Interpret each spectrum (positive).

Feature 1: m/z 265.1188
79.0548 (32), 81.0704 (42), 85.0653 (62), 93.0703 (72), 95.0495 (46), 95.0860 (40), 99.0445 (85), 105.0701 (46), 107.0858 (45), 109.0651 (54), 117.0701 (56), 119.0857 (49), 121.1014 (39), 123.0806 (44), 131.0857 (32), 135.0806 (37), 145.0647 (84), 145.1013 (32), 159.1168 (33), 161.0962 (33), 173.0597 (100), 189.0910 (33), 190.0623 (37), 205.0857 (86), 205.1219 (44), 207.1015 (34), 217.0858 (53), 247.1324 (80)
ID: Ion formula probably C13H17N2O4+. Estimated probability 0.60. tR 239 s.
Fragment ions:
79.0548 C6H7+
81.0704 C6H9+
85.0653 C5H9O+
93.0703 C7H9+
95.0495 C6H7O+
95.0860 C7H11+
99.0445 C5H7O2+
105.0701 C8H9+
107.0858 C8H11+
109.0651 C7H9O+
117.0701 C9H9+
119.0857 C9H11+
121.1014 C9H13+
123.0806 C8H11O+
131.0857 C10H11+
135.0806 C9H11O+
145.0647 C10H9O+
145.1013 C11H13+
159.1168 C12H15+
161.0962 C11H13O+
173.0597 C11H9O2+ loss of C2H8N2O2
189.0910 C12H13O2+ loss of CH4N2O2
190.0623 C11H10O3+•
205.0857 C12H13O3+ loss of CH4N2O
207.1015 C12H15O3+ loss of CH2N2O

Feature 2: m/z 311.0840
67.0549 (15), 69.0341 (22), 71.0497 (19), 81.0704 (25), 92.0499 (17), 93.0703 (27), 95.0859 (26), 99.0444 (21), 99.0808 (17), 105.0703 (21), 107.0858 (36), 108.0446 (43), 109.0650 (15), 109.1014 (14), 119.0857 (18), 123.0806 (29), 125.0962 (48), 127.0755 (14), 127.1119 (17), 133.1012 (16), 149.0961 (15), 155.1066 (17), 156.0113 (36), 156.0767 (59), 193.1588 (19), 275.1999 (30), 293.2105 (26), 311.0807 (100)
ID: Likely Sulfadimethoxine, COc1cc(NS(=O)(=O)c2ccc(N)cc2)nc(OC)n1 or a close isomer (C12H14N4O4S, [M+H]+). Class: Benzene and substituted derivatives. This scan alone may not settle the call. Estimated probability 0.85. tR 239 s.
Fragment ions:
67.0549 C5H7+
69.0341 C4H5O+
71.0497 C4H7O+
81.0704 C6H9+
92.0499 C6H6N+
93.0703 C7H9+
95.0859 C7H11+
99.0444 C5H7O2+
99.0808 C6H11O+
105.0703 C8H9+
107.0858 C8H11+
108.0446 C6H6NO+
109.0650 C7H9O+
109.1014 C8H13+
119.0857 C9H11+
123.0806 C8H11O+
125.0962 C8H13O+
127.0755 C7H11O2+
133.1012 C10H13+
149.0961 C10H13O+
155.1066 C9H15O2+
156.0113 C6H6NO2S+
156.0767 C6H10N3O2+
311.0807 C12H15N4O4S+ precursor
Structure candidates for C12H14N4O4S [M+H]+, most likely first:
0.35 Sulfadimethoxine, COc1cc(NS(=O)(=O)c2ccc(N)cc2)nc(OC)n1
0.07 Sulfadoxine, COc1ncnc(NS(=O)(=O)c2ccc(N)cc2)c1OC
0.05 sulphamoprine, COc1cc(OC)nc(NS(=O)(=O)c2ccc(N)cc2)n1
0.53 something else

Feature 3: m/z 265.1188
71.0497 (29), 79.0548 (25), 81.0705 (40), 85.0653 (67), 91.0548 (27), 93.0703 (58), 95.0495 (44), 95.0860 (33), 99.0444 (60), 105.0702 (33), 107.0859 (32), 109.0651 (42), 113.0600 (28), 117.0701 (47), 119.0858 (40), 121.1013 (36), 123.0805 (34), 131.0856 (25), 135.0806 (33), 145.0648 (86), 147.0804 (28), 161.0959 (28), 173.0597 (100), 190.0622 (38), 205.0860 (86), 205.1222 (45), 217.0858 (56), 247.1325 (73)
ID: Ion formula probably C13H17N2O4+. Estimated probability 0.60. tR 239 s.
Fragment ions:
71.0497 C4H7O+
79.0548 C6H7+
81.0705 C6H9+
85.0653 C5H9O+
91.0548 C7H7+
93.0703 C7H9+
95.0495 C6H7O+
95.0860 C7H11+
99.0444 C5H7O2+
105.0702 C8H9+
107.0859 C8H11+
109.0651 C7H9O+
113.0600 C6H9O2+
117.0701 C9H9+
119.0858 C9H11+
121.1013 C9H13+
123.0805 C8H11O+
131.0856 C10H11+
135.0806 C9H11O+
145.0648 C10H9O+
147.0804 C10H11O+
161.0959 C11H13O+
173.0597 C11H9O2+ loss of C2H8N2O2
190.0622 C11H10O3+•
205.0860 C12H13O3+ loss of CH4N2O

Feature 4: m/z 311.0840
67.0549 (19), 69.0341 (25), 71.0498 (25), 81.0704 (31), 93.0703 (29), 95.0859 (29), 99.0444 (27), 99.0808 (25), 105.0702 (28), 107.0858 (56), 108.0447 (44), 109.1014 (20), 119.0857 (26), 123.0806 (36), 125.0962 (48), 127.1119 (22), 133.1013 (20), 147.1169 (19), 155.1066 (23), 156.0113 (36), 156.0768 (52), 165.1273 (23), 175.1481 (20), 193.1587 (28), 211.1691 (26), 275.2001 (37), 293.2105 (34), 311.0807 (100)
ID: Likely Sulfadimethoxine, COc1cc(NS(=O)(=O)c2ccc(N)cc2)nc(OC)n1 or a close isomer (C12H14N4O4S, [M+H]+). Class: Benzene and substituted derivatives. This scan alone may not settle the call. Estimated probability 0.87. tR 240 s.
Fragment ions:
67.0549 C5H7+
69.0341 C4H5O+
71.0498 C4H7O+
81.0704 C6H9+
93.0703 C7H9+
95.0859 C7H11+
99.0444 C5H7O2+
99.0808 C6H11O+
105.0702 C8H9+
107.0858 C8H11+
108.0447 C6H6NO+
109.1014 C8H13+
119.0857 C9H11+
123.0806 C8H11O+
125.0962 C8H13O+
133.1013 C10H13+
155.1066 C9H15O2+
156.0113 C6H6NO2S+
156.0768 C6H10N3O2+
165.1273 C9H15N3+•
311.0807 C12H15N4O4S+ precursor
Structure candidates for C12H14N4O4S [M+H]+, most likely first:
0.39 Sulfadimethoxine, COc1cc(NS(=O)(=O)c2ccc(N)cc2)nc(OC)n1
0.08 Sulfadoxine, COc1ncnc(NS(=O)(=O)c2ccc(N)cc2)c1OC
0.06 sulphamoprine, COc1cc(OC)nc(NS(=O)(=O)c2ccc(N)cc2)n1
0.47 something else

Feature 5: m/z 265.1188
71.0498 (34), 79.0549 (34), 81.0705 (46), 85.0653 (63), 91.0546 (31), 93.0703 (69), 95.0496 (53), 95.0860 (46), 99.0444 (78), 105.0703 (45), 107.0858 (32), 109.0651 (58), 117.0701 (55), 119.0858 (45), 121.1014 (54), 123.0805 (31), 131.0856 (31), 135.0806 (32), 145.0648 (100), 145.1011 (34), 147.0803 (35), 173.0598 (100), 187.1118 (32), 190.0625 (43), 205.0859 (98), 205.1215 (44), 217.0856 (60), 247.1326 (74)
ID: Ion formula probably C13H17N2O4+. Estimated probability 0.60. tR 240 s.
Fragment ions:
71.0498 C4H7O+
79.0549 C6H7+
81.0705 C6H9+
85.0653 C5H9O+
91.0546 C7H7+
93.0703 C7H9+
95.0496 C6H7O+
95.0860 C7H11+
99.0444 C5H7O2+
105.0703 C8H9+
107.0858 C8H11+
109.0651 C7H9O+
117.0701 C9H9+
119.0858 C9H11+
121.1014 C9H13+
123.0805 C8H11O+
131.0856 C10H11+
135.0806 C9H11O+
145.0648 C10H9O+
145.1011 C11H13+
147.0803 C10H11O+
173.0598 C11H9O2+ loss of C2H8N2O2
190.0625 C11H10O3+•
205.0859 C12H13O3+ loss of CH4N2O

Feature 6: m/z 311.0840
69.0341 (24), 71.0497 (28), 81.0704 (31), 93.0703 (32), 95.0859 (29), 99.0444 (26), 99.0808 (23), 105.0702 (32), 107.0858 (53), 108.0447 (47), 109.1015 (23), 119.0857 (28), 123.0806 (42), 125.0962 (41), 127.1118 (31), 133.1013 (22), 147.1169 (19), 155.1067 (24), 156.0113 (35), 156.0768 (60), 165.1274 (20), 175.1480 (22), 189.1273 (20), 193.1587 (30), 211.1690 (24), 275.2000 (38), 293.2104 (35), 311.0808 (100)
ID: Likely Sulfadimethoxine, COc1cc(NS(=O)(=O)c2ccc(N)cc2)nc(OC)n1 or a close isomer (C12H14N4O4S, [M+H]+). Class: Benzene and substituted derivatives. This scan alone may not settle the call. Estimated probability 0.87. tR 240 s.
Fragment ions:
69.0341 C4H5O+
71.0497 C4H7O+
81.0704 C6H9+
93.0703 C7H9+
95.0859 C7H11+
99.0444 C5H7O2+
99.0808 C6H11O+
105.0702 C8H9+
107.0858 C8H11+
108.0447 C6H6NO+
109.1015 C8H13+
119.0857 C9H11+
123.0806 C8H11O+
125.0962 C8H13O+
133.1013 C10H13+
155.1067 C9H15O2+
156.0113 C6H6NO2S+
156.0768 C6H10N3O2+
165.1274 C9H15N3+•
189.1273 C11H15N3+•
311.0808 C12H15N4O4S+ precursor
Structure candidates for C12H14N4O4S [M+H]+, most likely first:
0.39 Sulfadimethoxine, COc1cc(NS(=O)(=O)c2ccc(N)cc2)nc(OC)n1
0.08 Sulfadoxine, COc1ncnc(NS(=O)(=O)c2ccc(N)cc2)c1OC
0.06 sulphamoprine, COc1cc(OC)nc(NS(=O)(=O)c2ccc(N)cc2)n1
0.47 something else

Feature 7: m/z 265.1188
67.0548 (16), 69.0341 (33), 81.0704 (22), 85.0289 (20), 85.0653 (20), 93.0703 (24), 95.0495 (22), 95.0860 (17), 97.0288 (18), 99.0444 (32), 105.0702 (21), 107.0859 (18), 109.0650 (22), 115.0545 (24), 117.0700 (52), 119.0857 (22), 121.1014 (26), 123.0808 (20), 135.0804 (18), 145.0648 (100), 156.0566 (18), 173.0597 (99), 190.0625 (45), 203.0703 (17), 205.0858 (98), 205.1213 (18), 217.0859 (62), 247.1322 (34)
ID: Ion formula probably C13H17N2O4+. Estimated probability 0.60. tR 241 s.
Fragment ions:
67.0548 C5H7+
69.0341 C4H5O+
81.0704 C6H9+
85.0289 C4H5O2+
85.0653 C5H9O+
93.0703 C7H9+
95.0495 C6H7O+
95.0860 C7H11+
97.0288 C5H5O2+
99.0444 C5H7O2+
105.0702 C8H9+
107.0859 C8H11+
109.0650 C7H9O+
115.0545 C9H7+
117.0700 C9H9+
119.0857 C9H11+
121.1014 C9H13+
123.0808 C8H11O+
135.0804 C9H11O+
145.0648 C10H9O+
156.0566 C11H8O+•
173.0597 C11H9O2+ loss of C2H8N2O2
190.0625 C11H10O3+•
203.0703 C12H11O3+ loss of CH6N2O
205.0858 C12H13O3+ loss of CH4N2O

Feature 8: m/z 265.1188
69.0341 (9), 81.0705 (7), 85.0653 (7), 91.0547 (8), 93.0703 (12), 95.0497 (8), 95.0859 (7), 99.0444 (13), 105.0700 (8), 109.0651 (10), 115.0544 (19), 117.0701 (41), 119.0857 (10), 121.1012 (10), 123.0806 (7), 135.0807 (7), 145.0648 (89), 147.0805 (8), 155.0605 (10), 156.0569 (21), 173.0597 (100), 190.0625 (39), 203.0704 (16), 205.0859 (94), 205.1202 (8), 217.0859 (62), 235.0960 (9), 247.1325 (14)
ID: Likely formula C13H16N2O4 ([M+H]+, ion C13H17N2O4+). Estimated probability 0.75. tR 241 s.
Fragment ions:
69.0341 C4H5O+
81.0705 C6H9+
85.0653 C5H9O+
91.0547 C7H7+
93.0703 C7H9+
95.0497 C6H7O+
95.0859 C7H11+
99.0444 C5H7O2+
105.0700 C8H9+
109.0651 C7H9O+
115.0544 C9H7+
117.0701 C9H9+
119.0857 C9H11+
121.1012 C9H13+
123.0806 C8H11O+
135.0807 C9H11O+
145.0648 C10H9O+
147.0805 C10H11O+
155.0605 C10H7N2+
156.0569 C11H8O+•
173.0597 C11H9O2+ loss of C2H8N2O2
190.0625 C11H10O3+•
203.0704 C12H11O3+ loss of CH6N2O
205.0859 C12H13O3+ loss of CH4N2O

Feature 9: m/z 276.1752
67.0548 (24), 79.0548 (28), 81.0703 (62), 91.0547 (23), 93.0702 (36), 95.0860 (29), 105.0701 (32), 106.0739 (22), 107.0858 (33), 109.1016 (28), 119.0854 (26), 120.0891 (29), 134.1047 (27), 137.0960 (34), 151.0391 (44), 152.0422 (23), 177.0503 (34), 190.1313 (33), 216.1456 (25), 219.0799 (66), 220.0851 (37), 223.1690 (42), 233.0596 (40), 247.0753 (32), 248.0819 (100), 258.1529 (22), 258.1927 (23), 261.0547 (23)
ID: Ion formula probably C20H22N+. This scan alone may not settle the call. tR 241 s.

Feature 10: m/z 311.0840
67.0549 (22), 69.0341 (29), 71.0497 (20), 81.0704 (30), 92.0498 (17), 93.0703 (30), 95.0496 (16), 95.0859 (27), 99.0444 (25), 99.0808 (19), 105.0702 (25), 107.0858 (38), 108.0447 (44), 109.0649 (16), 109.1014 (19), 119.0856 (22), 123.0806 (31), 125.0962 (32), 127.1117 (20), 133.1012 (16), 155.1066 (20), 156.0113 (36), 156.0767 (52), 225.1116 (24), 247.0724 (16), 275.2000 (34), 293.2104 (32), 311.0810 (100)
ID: Likely Sulfadimethoxine, COc1cc(NS(=O)(=O)c2ccc(N)cc2)nc(OC)n1 or a close isomer (C12H14N4O4S, [M+H]+). Class: Benzene and substituted derivatives. This scan alone may not settle the call. Estimated probability 0.86. tR 241 s.
Fragment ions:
67.0549 C5H7+
69.0341 C4H5O+
71.0497 C4H7O+
81.0704 C6H9+
92.0498 C6H6N+
93.0703 C7H9+
95.0496 C6H7O+
95.0859 C7H11+
99.0444 C5H7O2+
99.0808 C6H11O+
105.0702 C8H9+
107.0858 C8H11+
108.0447 C6H6NO+
109.0649 C7H9O+
109.1014 C8H13+
119.0856 C9H11+
123.0806 C8H11O+
125.0962 C8H13O+
133.1012 C10H13+
155.1066 C9H15O2+
156.0113 C6H6NO2S+
156.0767 C6H10N3O2+
225.1116 C10H15N3O3+•
247.0724 C12H11N2O4+ loss of H4N2S
311.0810 C12H15N4O4S+ precursor
Structure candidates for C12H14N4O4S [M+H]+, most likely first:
0.39 Sulfadimethoxine, COc1cc(NS(=O)(=O)c2ccc(N)cc2)nc(OC)n1
0.08 Sulfadoxine, COc1ncnc(NS(=O)(=O)c2ccc(N)cc2)c1OC
0.06 sulphamoprine, COc1cc(OC)nc(NS(=O)(=O)c2ccc(N)cc2)n1
0.47 something else

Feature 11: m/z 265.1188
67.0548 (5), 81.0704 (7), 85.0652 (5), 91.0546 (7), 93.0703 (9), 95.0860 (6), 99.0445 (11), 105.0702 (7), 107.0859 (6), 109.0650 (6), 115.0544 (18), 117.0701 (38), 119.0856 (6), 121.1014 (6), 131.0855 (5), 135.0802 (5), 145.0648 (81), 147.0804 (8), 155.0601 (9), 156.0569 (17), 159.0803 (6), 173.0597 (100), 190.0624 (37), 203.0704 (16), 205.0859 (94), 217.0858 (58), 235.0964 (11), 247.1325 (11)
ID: Likely formula C13H16N2O4 ([M+H]+, ion C13H17N2O4+). Estimated probability 0.75. tR 242 s.
Fragment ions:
67.0548 C5H7+
81.0704 C6H9+
85.0652 C5H9O+
91.0546 C7H7+
93.0703 C7H9+
95.0860 C7H11+
99.0445 C5H7O2+
105.0702 C8H9+
107.0859 C8H11+
109.0650 C7H9O+
115.0544 C9H7+
117.0701 C9H9+
119.0856 C9H11+
121.1014 C9H13+
131.0855 C10H11+
135.0802 C9H11O+
145.0648 C10H9O+
147.0804 C10H11O+
155.0601 C10H7N2+
156.0569 C11H8O+•
159.0803 C11H11O+
173.0597 C11H9O2+ loss of C2H8N2O2
190.0624 C11H10O3+•
203.0704 C12H11O3+ loss of CH6N2O
205.0859 C12H13O3+ loss of CH4N2O

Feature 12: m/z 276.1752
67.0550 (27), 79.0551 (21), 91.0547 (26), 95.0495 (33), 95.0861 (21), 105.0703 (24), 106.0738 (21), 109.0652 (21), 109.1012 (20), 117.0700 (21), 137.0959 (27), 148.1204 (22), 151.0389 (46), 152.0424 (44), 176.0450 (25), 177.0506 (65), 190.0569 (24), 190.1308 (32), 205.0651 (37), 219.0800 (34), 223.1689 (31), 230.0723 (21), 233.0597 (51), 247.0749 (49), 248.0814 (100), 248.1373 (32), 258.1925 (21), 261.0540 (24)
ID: Ion formula probably C20H22N+. This scan alone may not settle the call. tR 242 s.

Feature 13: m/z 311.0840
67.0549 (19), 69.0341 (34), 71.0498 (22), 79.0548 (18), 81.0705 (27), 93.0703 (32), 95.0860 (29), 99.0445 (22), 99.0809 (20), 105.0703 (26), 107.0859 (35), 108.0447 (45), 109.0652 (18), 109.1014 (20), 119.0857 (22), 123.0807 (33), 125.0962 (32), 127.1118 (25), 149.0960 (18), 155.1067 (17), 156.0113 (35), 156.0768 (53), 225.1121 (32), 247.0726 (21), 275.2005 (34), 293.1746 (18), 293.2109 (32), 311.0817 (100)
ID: Likely Sulfadimethoxine, COc1cc(NS(=O)(=O)c2ccc(N)cc2)nc(OC)n1 or a close isomer (C12H14N4O4S, [M+H]+). Class: Benzene and substituted derivatives. This scan alone may not settle the call. Estimated probability 0.87. tR 242 s.
Fragment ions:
67.0549 C5H7+
69.0341 C4H5O+
71.0498 C4H7O+
79.0548 C6H7+
81.0705 C6H9+
93.0703 C7H9+
95.0860 C7H11+
99.0445 C5H7O2+
99.0809 C6H11O+
105.0703 C8H9+
107.0859 C8H11+
108.0447 C6H6NO+
109.0652 C7H9O+
109.1014 C8H13+
119.0857 C9H11+
123.0807 C8H11O+
125.0962 C8H13O+
149.0960 C10H13O+
155.1067 C9H15O2+
156.0113 C6H6NO2S+
156.0768 C6H10N3O2+
225.1121 C10H15N3O3+•
247.0726 C12H11N2O4+ loss of H4N2S
311.0817 C12H15N4O4S+ precursor
Structure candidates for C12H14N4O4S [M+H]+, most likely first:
0.39 Sulfadimethoxine, COc1cc(NS(=O)(=O)c2ccc(N)cc2)nc(OC)n1
0.08 Sulfadoxine, COc1ncnc(NS(=O)(=O)c2ccc(N)cc2)c1OC
0.06 sulphamoprine, COc1cc(OC)nc(NS(=O)(=O)c2ccc(N)cc2)n1
0.47 something else

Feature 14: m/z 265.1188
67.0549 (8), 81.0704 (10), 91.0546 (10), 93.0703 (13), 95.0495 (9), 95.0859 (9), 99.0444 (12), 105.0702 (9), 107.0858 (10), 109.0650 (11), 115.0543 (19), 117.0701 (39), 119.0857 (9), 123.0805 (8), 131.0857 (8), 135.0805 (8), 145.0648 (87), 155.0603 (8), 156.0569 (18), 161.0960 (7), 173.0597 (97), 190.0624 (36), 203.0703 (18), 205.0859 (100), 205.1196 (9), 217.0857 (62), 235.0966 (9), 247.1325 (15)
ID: Ion formula probably C13H17N2O4+. Estimated probability 0.60. tR 242 s.
Fragment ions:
67.0549 C5H7+
81.0704 C6H9+
91.0546 C7H7+
93.0703 C7H9+
95.0495 C6H7O+
95.0859 C7H11+
99.0444 C5H7O2+
105.0702 C8H9+
107.0858 C8H11+
109.0650 C7H9O+
115.0543 C9H7+
117.0701 C9H9+
119.0857 C9H11+
123.0805 C8H11O+
131.0857 C10H11+
135.0805 C9H11O+
145.0648 C10H9O+
155.0603 C10H7N2+
156.0569 C11H8O+•
161.0960 C11H13O+
173.0597 C11H9O2+ loss of C2H8N2O2
190.0624 C11H10O3+•
203.0703 C12H11O3+ loss of CH6N2O
205.0859 C12H13O3+ loss of CH4N2O

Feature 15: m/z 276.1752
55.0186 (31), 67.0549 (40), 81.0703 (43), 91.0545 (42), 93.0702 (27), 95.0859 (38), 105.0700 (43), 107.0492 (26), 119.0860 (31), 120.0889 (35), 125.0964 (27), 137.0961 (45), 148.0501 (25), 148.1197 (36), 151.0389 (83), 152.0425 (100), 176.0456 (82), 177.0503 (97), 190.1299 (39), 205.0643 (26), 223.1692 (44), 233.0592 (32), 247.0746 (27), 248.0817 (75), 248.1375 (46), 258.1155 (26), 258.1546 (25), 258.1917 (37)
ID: Ion formula probably C20H22N+. This scan alone may not settle the call. tR 243 s.

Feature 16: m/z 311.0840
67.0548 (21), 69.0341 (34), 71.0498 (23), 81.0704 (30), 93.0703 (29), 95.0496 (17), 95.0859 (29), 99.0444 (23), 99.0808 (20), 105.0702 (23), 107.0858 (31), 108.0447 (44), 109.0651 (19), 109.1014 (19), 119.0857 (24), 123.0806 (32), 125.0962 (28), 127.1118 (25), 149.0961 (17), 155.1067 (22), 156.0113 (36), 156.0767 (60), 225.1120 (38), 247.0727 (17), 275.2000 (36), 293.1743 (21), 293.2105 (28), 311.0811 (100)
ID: Likely Sulfadimethoxine, COc1cc(NS(=O)(=O)c2ccc(N)cc2)nc(OC)n1 or a close isomer (C12H14N4O4S, [M+H]+). Class: Benzene and substituted derivatives. This scan alone may not settle the call. Estimated probability 0.87. tR 243 s.
Fragment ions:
67.0548 C5H7+
69.0341 C4H5O+
71.0498 C4H7O+
81.0704 C6H9+
93.0703 C7H9+
95.0496 C6H7O+
95.0859 C7H11+
99.0444 C5H7O2+
99.0808 C6H11O+
105.0702 C8H9+
107.0858 C8H11+
108.0447 C6H6NO+
109.0651 C7H9O+
109.1014 C8H13+
119.0857 C9H11+
123.0806 C8H11O+
125.0962 C8H13O+
149.0961 C10H13O+
155.1067 C9H15O2+
156.0113 C6H6NO2S+
156.0767 C6H10N3O2+
225.1120 C10H15N3O3+•
247.0727 C12H11N2O4+ loss of H4N2S
311.0811 C12H15N4O4S+ precursor
Structure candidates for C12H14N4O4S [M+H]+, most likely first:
0.39 Sulfadimethoxine, COc1cc(NS(=O)(=O)c2ccc(N)cc2)nc(OC)n1
0.08 Sulfadoxine, COc1ncnc(NS(=O)(=O)c2ccc(N)cc2)c1OC
0.06 sulphamoprine, COc1cc(OC)nc(NS(=O)(=O)c2ccc(N)cc2)n1
0.47 something else

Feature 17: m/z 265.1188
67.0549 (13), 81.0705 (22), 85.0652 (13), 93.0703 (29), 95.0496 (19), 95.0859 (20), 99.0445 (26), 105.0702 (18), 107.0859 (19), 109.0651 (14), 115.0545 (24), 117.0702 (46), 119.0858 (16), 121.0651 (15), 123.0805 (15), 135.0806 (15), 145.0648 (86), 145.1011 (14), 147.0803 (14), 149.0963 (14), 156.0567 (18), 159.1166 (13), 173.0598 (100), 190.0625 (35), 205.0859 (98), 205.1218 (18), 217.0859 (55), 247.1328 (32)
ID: Ion formula probably C13H17N2O4+. Estimated probability 0.60. tR 243 s.
Fragment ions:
67.0549 C5H7+
81.0705 C6H9+
85.0652 C5H9O+
93.0703 C7H9+
95.0496 C6H7O+
95.0859 C7H11+
99.0445 C5H7O2+
105.0702 C8H9+
107.0859 C8H11+
109.0651 C7H9O+
115.0545 C9H7+
117.0702 C9H9+
119.0858 C9H11+
121.0651 C8H9O+
123.0805 C8H11O+
135.0806 C9H11O+
145.0648 C10H9O+
145.1011 C11H13+
147.0803 C10H11O+
149.0963 C10H13O+
156.0567 C11H8O+•
159.1166 C12H15+
173.0598 C11H9O2+ loss of C2H8N2O2
190.0625 C11H10O3+•
205.0859 C12H13O3+ loss of CH4N2O

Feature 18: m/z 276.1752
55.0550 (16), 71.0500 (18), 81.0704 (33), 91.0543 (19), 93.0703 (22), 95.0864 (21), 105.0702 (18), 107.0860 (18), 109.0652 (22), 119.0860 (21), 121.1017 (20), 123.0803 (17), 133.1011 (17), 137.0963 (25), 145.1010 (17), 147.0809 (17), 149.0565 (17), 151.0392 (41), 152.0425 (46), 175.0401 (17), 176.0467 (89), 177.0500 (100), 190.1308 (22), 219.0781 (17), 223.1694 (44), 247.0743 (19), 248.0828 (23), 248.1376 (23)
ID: Ion formula probably C20H22N+. This scan alone may not settle the call. tR 243 s.

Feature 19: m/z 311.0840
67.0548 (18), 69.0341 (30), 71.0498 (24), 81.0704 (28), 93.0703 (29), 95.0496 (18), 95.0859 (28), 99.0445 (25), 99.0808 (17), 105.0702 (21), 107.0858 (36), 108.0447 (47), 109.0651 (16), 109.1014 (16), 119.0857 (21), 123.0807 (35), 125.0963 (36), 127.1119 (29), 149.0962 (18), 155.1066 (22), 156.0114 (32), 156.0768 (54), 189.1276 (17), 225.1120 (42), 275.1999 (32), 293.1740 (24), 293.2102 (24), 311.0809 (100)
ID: Likely Sulfadimethoxine, COc1cc(NS(=O)(=O)c2ccc(N)cc2)nc(OC)n1 or a close isomer (C12H14N4O4S, [M+H]+). Class: Benzene and substituted derivatives. This scan alone may not settle the call. Estimated probability 0.87. tR 243 s.
Fragment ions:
67.0548 C5H7+
69.0341 C4H5O+
71.0498 C4H7O+
81.0704 C6H9+
93.0703 C7H9+
95.0496 C6H7O+
95.0859 C7H11+
99.0445 C5H7O2+
99.0808 C6H11O+
105.0702 C8H9+
107.0858 C8H11+
108.0447 C6H6NO+
109.0651 C7H9O+
109.1014 C8H13+
119.0857 C9H11+
123.0807 C8H11O+
125.0963 C8H13O+
149.0962 C10H13O+
155.1066 C9H15O2+
156.0114 C6H6NO2S+
156.0768 C6H10N3O2+
189.1276 C11H15N3+•
225.1120 C10H15N3O3+•
311.0809 C12H15N4O4S+ precursor
Structure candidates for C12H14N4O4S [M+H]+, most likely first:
0.39 Sulfadimethoxine, COc1cc(NS(=O)(=O)c2ccc(N)cc2)nc(OC)n1
0.08 Sulfadoxine, COc1ncnc(NS(=O)(=O)c2ccc(N)cc2)c1OC
0.06 sulphamoprine, COc1cc(OC)nc(NS(=O)(=O)c2ccc(N)cc2)n1
0.47 something else

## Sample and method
Source given for the study: chemicals
MS platform: Q Exactive Plus
Study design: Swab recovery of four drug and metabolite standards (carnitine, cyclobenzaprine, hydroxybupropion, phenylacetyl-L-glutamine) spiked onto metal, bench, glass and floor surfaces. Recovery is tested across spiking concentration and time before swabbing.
Time: 45 min
Material: phenylacetyl L-glutamine
Dose: 0.1 uM
Setting: Glass surface
Project: Swabbing Project Massive Documents data
Repository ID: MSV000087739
